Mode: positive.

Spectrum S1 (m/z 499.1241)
strong (>30%): 163.039 [C9H7O3+] 499.127 [C25H23O11+ (precursor)]
medium (5-30%): 135.044 [C8H7O2+] 164.043 319.085
weak (<5%): 145.027 177.055 320.083
Composition C25H23O11+; not identified further. A better scan would help confirm this. Estimated probability 0.95. Retention time: 177 s.

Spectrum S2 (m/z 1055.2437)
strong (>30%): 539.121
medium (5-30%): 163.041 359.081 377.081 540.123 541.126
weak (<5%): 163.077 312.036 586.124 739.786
Composition C50H48NaO24+; not identified further. Some main peaks are unassigned, so the spectrum may be mixed. Retention time: 179 s.

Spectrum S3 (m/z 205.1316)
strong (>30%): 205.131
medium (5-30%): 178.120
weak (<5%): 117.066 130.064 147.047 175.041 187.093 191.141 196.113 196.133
Composition C10H18N2NaO+; not identified further. A better scan would help confirm this. Retention time: 181 s.

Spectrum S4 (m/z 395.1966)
strong (>30%): 271.120 272.127 [C16H18NO3+] 395.194 [C23H27N2O4+ (precursor)]
medium (5-30%): 120.080 [C8H10N+] 197.083 212.108 [C14H14NO+] 226.122 [C15H16NO+] 227.125 273.137 [C19H17N2+] 393.183
Best ion formula, uncertain: C23H27N2O4+. A better scan would help confirm this. Estimated probability 0.73. Retention time: 182 s.

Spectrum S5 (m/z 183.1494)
strong (>30%): 156.138 [C9H18NO+] 183.148 [C10H19N2O+ (precursor)]
medium (5-30%): 100.075 [C5H10NO+] 141.959 156.099 157.143 159.971 177.987
weak (<5%): 95.014 164.059
Likely formula C10H18N2O ([M+H]+, ion C10H19N2O+). A better scan would help confirm this. Estimated probability 0.86. Retention time: 183 s.

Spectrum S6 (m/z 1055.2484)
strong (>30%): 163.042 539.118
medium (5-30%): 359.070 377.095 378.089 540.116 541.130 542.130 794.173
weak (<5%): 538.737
Composition C50H48NaO24+; not identified further. Another ion of the same compound would help confirm this. Some main peaks are unassigned, so the spectrum may be mixed. Retention time: 186 s.

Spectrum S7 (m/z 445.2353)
strong (>30%): 137.059 [C8H9O2+] 250.143 [C14H20NO3+] 267.171 [C14H23N2O3+] 445.231 [C24H33N2O6+ (precursor)]
medium (5-30%): 137.041 138.061 179.070 [C10H11O3+] 250.105 [C13H16NO4+] 251.147 268.176
[M+H]+ of C24H32N2O6; best candidate, uncertain: JBIR-94, COc1cc(CCC(=O)NCCCCNC(=O)CCc2ccc(O)c(OC)c2)ccc1O. Class: Phenols. Estimated probability 0.58. Retention time: 187 s.
Candidates for C24H32N2O6 [M+H]+, with the chance of each: JBIR-94, COc1cc(CCC(=O)NCCCCNC(=O)CCc2ccc(O)c(OC)c2)ccc1O: 58% | COc1ccc(CCC(=O)NCCCCNC(=O)CCc2ccc(OC)c(O)c2)cc1O (in silico): 3% | none of these: 39%

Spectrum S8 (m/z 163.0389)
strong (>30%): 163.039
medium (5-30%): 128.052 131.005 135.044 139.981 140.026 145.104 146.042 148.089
Best ion formula, uncertain: C9H7O3+. Retention time: 188 s.

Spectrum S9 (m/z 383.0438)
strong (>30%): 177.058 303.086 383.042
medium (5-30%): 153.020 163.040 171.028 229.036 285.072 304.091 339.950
Neutral losses: SO3 to 303.086. Formula: undetermined. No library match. Retention time: 192 s.

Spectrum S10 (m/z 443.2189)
strong (>30%): 177.056 [C10H9O3+] 443.218 [C24H31N2O6+ (precursor)]
medium (5-30%): 145.028 [C9H5O2+] 149.059 [C9H9O2+] 267.168 268.166 282.089 293.160
weak (<5%): 247.950 341.231
Best ion formula, uncertain: C24H31N2O6+. Estimated probability 0.58. Retention time: 199 s.

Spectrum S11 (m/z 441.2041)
strong (>30%): 145.027 177.054 [C10H9O3+] 265.155 [C14H21N2O3+]
medium (5-30%): 135.995 170.102 178.059 179.062 [C12H7N2+] 300.161 [C18H22NO3+] 313.911 441.207 [C24H29N2O6+ (precursor)]
Likely Diferuloyl putrescine, COc1cc(C=CC(=O)NCCCCNC(=O)C=Cc2ccc(O)c(OC)c2)ccc1O or a close isomer (C24H28N2O6, [M+H]+). Class: Cinnamic acids and derivatives. Estimated probability 0.74. Retention time: 202 s.
Candidates for C24H28N2O6 [M+H]+, with the chance of each: Diferuloyl putrescine, COc1cc(C=CC(=O)NCCCCNC(=O)C=Cc2ccc(O)c(OC)c2)ccc1O: 45% | COc1ccc(C=CC(=O)NCCCCNC(=O)C=Cc2ccc(OC)c(O)c2)cc1O: 10% | none of these: 45%

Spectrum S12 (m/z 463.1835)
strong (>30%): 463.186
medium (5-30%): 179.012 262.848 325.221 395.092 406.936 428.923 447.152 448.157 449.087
Best ion formula, uncertain: C24H28N2NaO6+. A better scan would help confirm this. Retention time: 203 s.

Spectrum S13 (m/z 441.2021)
strong (>30%): 177.053 [C10H9O3+]
medium (5-30%): 117.033 [C8H5O+] 145.033 178.058 207.927 248.136 255.052 265.148 299.149 [C15H23O6+] 441.207 [C24H29N2O6+ (precursor)]
Likely Diferuloyl putrescine, COc1cc(C=CC(=O)NCCCCNC(=O)C=Cc2ccc(O)c(OC)c2)ccc1O or a close isomer (C24H28N2O6, [M+H]+). Class: Cinnamic acids and derivatives. Estimated probability 0.74. Retention time: 203 s.
Candidates for C24H28N2O6 [M+H]+, with the chance of each: Diferuloyl putrescine, COc1cc(C=CC(=O)NCCCCNC(=O)C=Cc2ccc(O)c(OC)c2)ccc1O: 34% | COc1ccc(C=CC(=O)NCCCCNC(=O)C=Cc2ccc(OC)c(O)c2)cc1O: 9% | none of these: 57%

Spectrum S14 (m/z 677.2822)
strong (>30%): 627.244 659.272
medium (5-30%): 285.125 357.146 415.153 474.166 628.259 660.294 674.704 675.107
Neutral losses: H2O to 659.272. Tentative formulas, best first: C38H42N2NaO8+ (score 0.23, explains 69%). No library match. Retention time: 204 s.

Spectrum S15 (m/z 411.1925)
strong (>30%): 145.028 [C9H5O2+] 147.046 177.054 [C10H9O3+] 411.193 [C23H27N2O5+ (precursor)]
medium (5-30%): 148.048 178.059 235.143 [C13H19N2O2+] 265.156 [C14H21N2O3+] 290.998 299.141
Likely formula C23H26N2O5 ([M+H]+, ion C23H27N2O5+). Class: Cinnamic acids and derivatives. Estimated probability 0.80. Retention time: 205 s.
Candidates for C23H26N2O5 [M+H]+, with the chance of each: COc1cc(C=CC(=O)NCCCCNC(=O)C=Cc2ccc(O)cc2)ccc1O: 39% | Coumaroyl feruloylputrescine, COc1cc(C=CC(=O)N(CCCCN)C(=O)C=Cc2ccc(O)cc2)ccc1O: 4% | none of these: 57%

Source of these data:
Species: Homo sapiens
Mass spectrometer: impact
Preparation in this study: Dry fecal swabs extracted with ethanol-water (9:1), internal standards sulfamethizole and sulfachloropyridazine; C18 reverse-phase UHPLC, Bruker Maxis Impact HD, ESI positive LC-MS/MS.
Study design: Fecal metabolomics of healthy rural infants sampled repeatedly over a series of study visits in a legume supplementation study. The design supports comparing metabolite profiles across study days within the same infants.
Sample: extract: ethanol-water (9:1); method: C18 reverse phase, ESI positive, Maxis Impact HD; time: day 24; clinical group: healthy; material: feces
Data set: Malawi Legume Study
